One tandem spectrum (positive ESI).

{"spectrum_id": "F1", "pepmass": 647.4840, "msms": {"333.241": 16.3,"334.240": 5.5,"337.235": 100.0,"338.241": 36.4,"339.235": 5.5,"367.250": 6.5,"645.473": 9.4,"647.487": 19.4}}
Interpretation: Best ion formula, uncertain: C37H68NaO7+. Another ion of the same compound would help confirm this. RT = 525 s.
Peaks:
m/z 647.487 precursor
m/z 337.235 C18H34NaO4+

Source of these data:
Source: Mus musculus
Acquired on: maXis
Study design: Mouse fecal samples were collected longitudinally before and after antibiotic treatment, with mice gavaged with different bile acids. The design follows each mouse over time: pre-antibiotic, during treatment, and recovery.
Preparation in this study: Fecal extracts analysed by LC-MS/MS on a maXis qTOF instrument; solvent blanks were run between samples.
Run details: treatment: antibiotics (ampicillin, vancomycin, neomycin, metronidazole) and bile acid gavage; method: maXis qTOF, LC-MS/MS; material: feces; time: 24 hours
Title: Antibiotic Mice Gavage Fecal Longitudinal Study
